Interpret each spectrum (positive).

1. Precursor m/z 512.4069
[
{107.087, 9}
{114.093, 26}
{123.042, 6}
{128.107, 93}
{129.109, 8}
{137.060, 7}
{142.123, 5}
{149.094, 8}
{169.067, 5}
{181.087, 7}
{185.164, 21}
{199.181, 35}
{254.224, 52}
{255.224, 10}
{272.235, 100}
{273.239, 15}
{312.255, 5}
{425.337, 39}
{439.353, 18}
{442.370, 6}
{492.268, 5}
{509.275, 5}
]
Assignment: Ion C28H54N3O5+, likely [M+H]+ of C28H53N3O5; structure open. Class: Fatty Acyls. Confidence 0.80. Elutes at 5.4 min.
Peaks: 107.087 C8H11+; 114.093 C6H12NO+; 123.042 C2H7N2O4+; 128.107 C7H14NO+; 137.060 C8H9O2+; 142.123 C8H16NO+; 149.094 C5H13N2O3+; 169.067 C12H9O+; 181.087 C10H13O3+; 185.164 C10H21N2O+; 199.181 C11H23N2O+; 254.224 C14H28N3O+; 272.235 C14H30N3O2+; 312.255 C18H34NO3+; 425.337 C24H45N2O4+ (C4H9NO lost); 439.353 C25H47N2O4+ (C3H7NO lost); 442.370 C24H48N3O4+ (C4H6O lost)

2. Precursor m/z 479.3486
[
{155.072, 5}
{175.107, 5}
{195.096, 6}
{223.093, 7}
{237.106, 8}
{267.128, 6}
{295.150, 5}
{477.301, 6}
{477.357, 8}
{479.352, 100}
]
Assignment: Composition C30H48NaO3+; not identified further. This ion alone may not settle the call. Elutes at 7.6 min.

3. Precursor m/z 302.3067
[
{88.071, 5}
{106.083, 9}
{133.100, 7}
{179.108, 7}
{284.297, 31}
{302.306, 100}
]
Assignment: Ion C18H40NO2+, likely [M+H]+ of C18H39NO2; structure open. Confidence 0.88. Elutes at 6.0 min.
Peaks: 284.297 C18H38NO+ (H2O lost); 302.306 C18H40NO2+ (precursor)
Ranked candidates for C18H39NO2 [M+H]+: 2,2'-(Tetradecylimino)diethanol, CCCCCCCCCCCCCCN(CCO)CCO (37%); none of these (63%)

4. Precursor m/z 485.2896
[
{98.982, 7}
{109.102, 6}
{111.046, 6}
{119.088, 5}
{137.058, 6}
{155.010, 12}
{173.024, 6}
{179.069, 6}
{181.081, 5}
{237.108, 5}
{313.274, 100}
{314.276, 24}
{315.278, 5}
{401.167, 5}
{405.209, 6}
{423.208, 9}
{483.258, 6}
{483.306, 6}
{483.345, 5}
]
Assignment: A weak lead: LPG 16:0, C22H45O9P, [M+H]+. This scan alone may not settle the call. Confidence 0.53. Elutes at 6.8 min.
Peaks: 109.102 C8H13+; 111.046 C6H7O2+; 155.010 C3H8O5P+; 313.274 C19H37O3+; 405.209 C19H34O7P+ (C3H12O2 lost)

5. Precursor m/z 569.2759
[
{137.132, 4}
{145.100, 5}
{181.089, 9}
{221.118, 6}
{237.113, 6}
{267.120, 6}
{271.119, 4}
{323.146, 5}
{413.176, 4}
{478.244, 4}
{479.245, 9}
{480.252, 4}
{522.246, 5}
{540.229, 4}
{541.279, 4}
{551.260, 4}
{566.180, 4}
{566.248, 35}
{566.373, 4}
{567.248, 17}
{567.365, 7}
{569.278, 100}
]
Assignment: Ion formula probably C33H37N4O5+. This scan alone may not settle the call. Elutes at 7.2 min.

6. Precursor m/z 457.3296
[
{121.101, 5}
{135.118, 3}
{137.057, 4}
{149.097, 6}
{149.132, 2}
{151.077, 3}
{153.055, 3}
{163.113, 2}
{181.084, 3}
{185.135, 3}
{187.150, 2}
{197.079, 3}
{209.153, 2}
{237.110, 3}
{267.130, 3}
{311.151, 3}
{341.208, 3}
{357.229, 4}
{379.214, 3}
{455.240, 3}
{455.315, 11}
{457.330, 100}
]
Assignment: Ion formula probably C29H45O4+. This scan alone may not settle the call. Elutes at 7.0 min.

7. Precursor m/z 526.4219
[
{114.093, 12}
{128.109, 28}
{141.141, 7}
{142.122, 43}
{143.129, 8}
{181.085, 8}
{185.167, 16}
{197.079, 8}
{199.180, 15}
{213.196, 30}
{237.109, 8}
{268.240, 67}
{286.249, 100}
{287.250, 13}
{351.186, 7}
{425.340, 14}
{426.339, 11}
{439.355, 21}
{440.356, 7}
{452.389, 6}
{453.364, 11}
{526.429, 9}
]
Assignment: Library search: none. Tentative formulas, best first: C29H56N3O5+ (87% of fragment height). By mass alone: 143.129 C6H15N4+, 114.093 C6H12NO+. Elutes at 5.6 min.

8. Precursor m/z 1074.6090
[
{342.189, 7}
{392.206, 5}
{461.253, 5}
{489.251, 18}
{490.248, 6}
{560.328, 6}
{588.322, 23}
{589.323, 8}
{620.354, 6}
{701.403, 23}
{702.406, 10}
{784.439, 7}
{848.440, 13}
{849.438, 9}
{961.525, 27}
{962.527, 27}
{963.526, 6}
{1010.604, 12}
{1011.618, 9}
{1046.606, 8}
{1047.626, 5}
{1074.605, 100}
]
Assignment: [M+H]+ of C56H83N9O10S; a weak lead is CCC(C)C1N=C(O)C(CC(C)C)N=C(O)C(CC[S+](C)[O-])N=C(O)C(C(C)CC)N=C(O)C(C(C)C)N=C(O)C(Cc2ccccc2)N=C(O)C(Cc2ccccc2)N=C(O)C2CCCN2C(=O)C2CCCN2C1=O or something close to it. Class: Carboxylic acids and derivatives. This scan alone may not settle the call. Confidence 0.51. Elutes at 6.0 min.
Ranked candidates for C56H83N9O10S [M+H]+: CCC(C)C1N=C(O)C(CC(C)C)N=C(O)C(CC[S+](C)[O-])N=C(O)C(C(C)CC)N=C(O)C(C(C)C)N=C(O)C(Cc2ccccc2)N=C(O)C(Cc2ccccc2)N=C(O)C2CCCN2C(=O)C2CCCN2C1=O (35%); Cyclolinopeptide C, CCC(C)C1NC(=O)C(CC[S+](C)[O-])NC(=O)C(C(C)CC)NC(=O)C(C(C)C)NC(=O)C(Cc2ccccc2)NC(=O)C(Cc2ccccc2)NC(=O)C2CCCN2C(=O)C2CCCN2C(=O)C(C(C)CC)NC1=O (11%); none of these (54%)

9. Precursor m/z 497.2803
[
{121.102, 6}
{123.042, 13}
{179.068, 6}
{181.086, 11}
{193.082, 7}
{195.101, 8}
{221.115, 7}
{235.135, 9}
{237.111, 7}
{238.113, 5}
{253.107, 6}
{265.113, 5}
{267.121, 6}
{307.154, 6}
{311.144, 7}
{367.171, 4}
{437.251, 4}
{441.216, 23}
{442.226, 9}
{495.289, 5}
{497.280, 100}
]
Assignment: [M+H]+ of C24H40N4O5S; best candidate, uncertain: Cc1c(C)c(S(=O)(=O)NC(N)=NCCCC(N)C(=O)OC(C)(C)C)c(C)c2c1OC(C)(C)CC2. This scan alone may not settle the call. Confidence 0.53. Elutes at 8.0 min.
Peaks: 121.102 C9H13+; 123.042 C2H7N2O4+; 179.068 C5H11N2O5+; 181.086 C10H13O3+; 221.115 C8H17N2O5+; 238.113 C9H20NO4S+; 267.121 C18H19S+; 311.144 C15H23N2O3S+; 367.171 C18H27N2O4S+; 437.251 C23H37N2O4S+ (CH4N2O lost); 441.216 C20H33N4O5S+ (C4H8 lost); 497.280 C24H41N4O5S+ (precursor)
Ranked candidates for C24H40N4O5S [M+H]+: Cc1c(C)c(S(=O)(=O)NC(N)=NCCCC(N)C(=O)OC(C)(C)C)c(C)c2c1OC(C)(C)CC2 (53%); none of these (47%)

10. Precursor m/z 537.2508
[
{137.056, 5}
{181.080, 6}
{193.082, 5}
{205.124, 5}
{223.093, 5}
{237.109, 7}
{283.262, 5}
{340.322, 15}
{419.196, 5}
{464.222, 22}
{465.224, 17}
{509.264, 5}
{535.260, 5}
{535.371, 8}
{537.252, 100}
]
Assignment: Ion formula probably C32H33N4O4+. This scan alone may not settle the call. Elutes at 7.5 min.

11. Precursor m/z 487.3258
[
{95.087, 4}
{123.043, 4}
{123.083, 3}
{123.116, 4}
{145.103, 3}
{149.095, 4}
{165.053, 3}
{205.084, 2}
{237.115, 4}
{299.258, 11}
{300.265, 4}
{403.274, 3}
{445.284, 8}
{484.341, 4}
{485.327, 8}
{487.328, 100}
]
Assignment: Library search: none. No formula scored well. Mass differences fit C3H6 to 445.284. By mass alone: 145.103 C11H13+, 95.087 C7H11+. Elutes at 5.9 min.

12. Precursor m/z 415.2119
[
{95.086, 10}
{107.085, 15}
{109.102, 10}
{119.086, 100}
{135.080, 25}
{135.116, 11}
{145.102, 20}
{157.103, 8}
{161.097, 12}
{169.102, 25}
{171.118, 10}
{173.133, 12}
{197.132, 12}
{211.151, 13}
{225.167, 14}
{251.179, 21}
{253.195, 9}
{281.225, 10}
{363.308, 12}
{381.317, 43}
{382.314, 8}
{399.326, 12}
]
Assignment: Composition C24H31O6+; not identified further. This scan alone may not settle the call. Confidence 0.97. Elutes at 5.9 min.
Peaks: 95.086 C7H11+; 107.085 C8H11+; 109.102 C8H13+; 119.086 C9H11+; 135.080 C9H11O+; 145.102 C11H13+; 157.103 C12H13+; 161.097 C11H13O+; 169.102 C13H13+; 171.118 C13H15+; 173.133 C13H17+; 197.132 C15H17+; 211.151 C16H19+; 225.167 C17H21+; 251.179 C19H23+; 253.195 C19H25+

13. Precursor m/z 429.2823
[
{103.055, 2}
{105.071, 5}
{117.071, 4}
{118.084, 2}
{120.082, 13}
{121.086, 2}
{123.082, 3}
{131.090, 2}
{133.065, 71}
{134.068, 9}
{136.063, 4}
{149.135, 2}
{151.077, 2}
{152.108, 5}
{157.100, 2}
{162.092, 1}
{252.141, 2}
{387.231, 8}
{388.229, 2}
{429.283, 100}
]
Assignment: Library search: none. No formula scored well. By mass alone: 120.082 C8H10N+, 117.071 C9H9+, 105.071 C8H9+. Elutes at 5.5 min.

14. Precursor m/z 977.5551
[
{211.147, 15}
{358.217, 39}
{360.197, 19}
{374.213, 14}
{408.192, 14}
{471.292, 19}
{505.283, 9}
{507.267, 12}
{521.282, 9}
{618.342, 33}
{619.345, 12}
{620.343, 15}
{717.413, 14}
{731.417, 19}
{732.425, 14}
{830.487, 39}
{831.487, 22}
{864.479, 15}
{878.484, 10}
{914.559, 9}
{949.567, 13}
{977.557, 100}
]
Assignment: [M+H]+ of C51H76N8O9S; a weak lead is Cyclolinopeptide E, CCC(C)C1NC(=O)C(Cc2ccccc2)NC(=O)C(C(C)CC)NC(=O)C2CCCN2C(=O)C(Cc2ccccc2)NC(=O)C(C(C)C)NC(=O)C(C(C)CC)NC(=O)C(CC[S+](C)[O-])NC1=O or something close to it. Class: Carboxylic acids and derivatives. Confidence 0.52. Elutes at 6.3 min.
Peaks: 949.567 C50H77N8O8S+ (CO lost); 977.557 C51H77N8O9S+ (precursor)
Ranked candidates for C51H76N8O9S [M+H]+: CCC(C)C1N=C(O)C(Cc2ccccc2)N=C(O)C(CC(C)C)N=C(O)C2CCCN2C(=O)C(Cc2ccccc2)N=C(O)C(C(C)C)N=C(O)C(CC(C)C)N=C(O)C(CC[S+](C)[O-])N=C1O (30%); Cyclolinopeptide E, CCC(C)C1NC(=O)C(Cc2ccccc2)NC(=O)C(C(C)CC)NC(=O)C2CCCN2C(=O)C(Cc2ccccc2)NC(=O)C(C(C)C)NC(=O)C(C(C)CC)NC(=O)C(CC[S+](C)[O-])NC1=O (10%); none of these (60%)

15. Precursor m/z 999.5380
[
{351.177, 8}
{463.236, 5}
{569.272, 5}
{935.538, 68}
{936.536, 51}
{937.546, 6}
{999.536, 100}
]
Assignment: Ion C51H76N8NaO9S+, likely [M+Na]+ of C51H76N8O9S; structure open. Class: Carboxylic acids and derivatives. Confidence 0.85. Elutes at 6.3 min.
Ranked candidates for C51H76N8O9S [M+Na]+: CCC(C)C1N=C(O)C(Cc2ccccc2)N=C(O)C(CC(C)C)N=C(O)C2CCCN2C(=O)C(Cc2ccccc2)N=C(O)C(C(C)C)N=C(O)C(CC(C)C)N=C(O)C(CC[S+](C)[O-])N=C1O (43%); Cyclolinopeptide E, CCC(C)C1NC(=O)C(Cc2ccccc2)NC(=O)C(C(C)CC)NC(=O)C2CCCN2C(=O)C(Cc2ccccc2)NC(=O)C(C(C)C)NC(=O)C(C(C)CC)NC(=O)C(CC[S+](C)[O-])NC1=O (10%); none of these (47%)

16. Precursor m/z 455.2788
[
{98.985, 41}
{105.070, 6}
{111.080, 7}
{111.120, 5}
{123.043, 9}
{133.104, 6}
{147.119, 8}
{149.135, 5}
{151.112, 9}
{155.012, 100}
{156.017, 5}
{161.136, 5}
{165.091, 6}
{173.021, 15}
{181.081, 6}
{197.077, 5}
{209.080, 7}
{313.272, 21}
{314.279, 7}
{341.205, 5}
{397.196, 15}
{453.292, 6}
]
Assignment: Ion formula probably C21H44O8P+. Class: Glycerophospholipids. This scan alone may not settle the call. Confidence 0.73. Elutes at 6.5 min.
Peaks: 98.985 H4O4P+; 105.070 C8H9+; 111.080 C7H11O+; 149.135 C11H17+; 151.112 C10H15O+; 155.012 C3H8O5P+; 165.091 C10H13O2+; 173.021 C3H10O6P+

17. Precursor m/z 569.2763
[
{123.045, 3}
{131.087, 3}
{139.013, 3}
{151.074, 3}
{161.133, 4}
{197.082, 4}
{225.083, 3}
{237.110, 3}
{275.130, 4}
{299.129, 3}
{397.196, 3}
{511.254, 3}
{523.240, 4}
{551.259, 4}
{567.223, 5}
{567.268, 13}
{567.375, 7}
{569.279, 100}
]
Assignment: Ion formula probably C33H37N4O5+. This scan alone may not settle the call. Elutes at 6.5 min.

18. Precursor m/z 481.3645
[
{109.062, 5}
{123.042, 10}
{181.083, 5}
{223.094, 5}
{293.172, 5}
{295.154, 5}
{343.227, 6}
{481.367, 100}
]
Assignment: Ion C30H50NaO3+, likely [M+Na]+ of C30H50O3; structure open. This ion alone may not settle the call. Confidence 0.73. Elutes at 7.4 min.
Peaks: 109.062 C5H10NaO+; 123.042 C5H8NaO2+; 481.367 C30H50NaO3+ (precursor)

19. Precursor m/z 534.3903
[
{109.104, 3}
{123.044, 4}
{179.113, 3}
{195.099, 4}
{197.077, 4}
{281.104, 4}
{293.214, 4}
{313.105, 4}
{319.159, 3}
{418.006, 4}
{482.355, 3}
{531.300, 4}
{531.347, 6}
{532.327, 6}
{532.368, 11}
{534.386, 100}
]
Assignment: Ion formula probably C28H53N3NaO5+. This ion alone may not settle the call. Elutes at 5.4 min.

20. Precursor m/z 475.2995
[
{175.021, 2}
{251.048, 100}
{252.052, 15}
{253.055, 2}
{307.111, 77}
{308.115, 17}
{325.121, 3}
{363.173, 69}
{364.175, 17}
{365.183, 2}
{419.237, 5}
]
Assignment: Ion C28H44O4P+, likely [M+H]+ of C28H43O4P; structure open. Class: Organic phosphoric acids and derivatives. Confidence 0.90. Elutes at 8.0 min.
Peaks: 307.111 C16H20O4P+; 363.173 C20H28O4P+; 419.237 C24H36O4P+ (C4H8 lost)
Ranked candidates for C28H43O4P [M+H]+: bis(2,4-ditert-butylphenyl) hydrogen phosphate, CC(C)(C)c1ccc(OP(=O)(O)Oc2ccc(C(C)(C)C)cc2C(C)(C)C)c(C(C)(C)C)c1 (30%); bis(2,6-ditert-butylphenyl) hydrogen phosphate, CC(C)(C)c1cccc(C(C)(C)C)c1OP(=O)(O)Oc1c(C(C)(C)C)cccc1C(C)(C)C (7%); CC(C)(C)CC(C)(C)c1ccc(OP(=O)(O)Oc2ccc(C(C)(C)CC(C)(C)C)cc2)cc1 (4%); bis(3,5-ditert-butylphenyl) hydrogen phosphate, CC(C)(C)c1cc(OP(=O)(O)Oc2cc(C(C)(C)C)cc(C(C)(C)C)c2)cc(C(C)(C)C)c1 (3%); none of these (56%)

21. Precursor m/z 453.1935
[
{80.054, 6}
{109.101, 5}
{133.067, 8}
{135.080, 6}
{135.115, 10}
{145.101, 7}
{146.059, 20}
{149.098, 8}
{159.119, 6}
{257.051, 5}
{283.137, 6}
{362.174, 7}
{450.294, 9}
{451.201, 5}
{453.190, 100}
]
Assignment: Ion formula probably C24H30NaO7+. This ion alone may not settle the call. Confidence 0.74. Elutes at 5.5 min.
Peaks: 109.101 C8H13+; 133.067 C9H9O+; 145.101 C11H13+; 149.098 C10H13O+; 159.119 C12H15+; 283.137 C18H19O3+; 453.190 C24H30NaO7+ (precursor)

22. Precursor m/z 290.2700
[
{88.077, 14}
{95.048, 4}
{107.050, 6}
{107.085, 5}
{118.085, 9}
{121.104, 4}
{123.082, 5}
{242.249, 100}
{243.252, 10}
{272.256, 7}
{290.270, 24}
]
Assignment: Ion C16H36NO3+, likely [M+H]+ of C16H35NO3; structure open. Class: Organonitrogen compounds. Confidence 0.80. Elutes at 5.4 min.
Peaks: 88.077 C4H10NO+; 107.085 C8H11+; 123.082 C8H11O+; 242.249 C15H32NO+ (CH4O2 lost); 290.270 C16H36NO3+ (precursor)
Ranked candidates for C16H35NO3 [M+H]+: N,N-bis(2-hydroxyethyl)dodecan-1-amine oxide, CCCCCCCCCCCC[N+]([O-])(CCO)CCO (46%); none of these (54%)

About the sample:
Source: Ceratotherium simum simum
MS platform: maXis
Study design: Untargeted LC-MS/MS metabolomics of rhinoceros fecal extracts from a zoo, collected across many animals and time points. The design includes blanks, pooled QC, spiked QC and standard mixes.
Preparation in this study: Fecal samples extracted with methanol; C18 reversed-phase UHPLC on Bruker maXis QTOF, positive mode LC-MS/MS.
Extract: methanol
Material: feces
Method: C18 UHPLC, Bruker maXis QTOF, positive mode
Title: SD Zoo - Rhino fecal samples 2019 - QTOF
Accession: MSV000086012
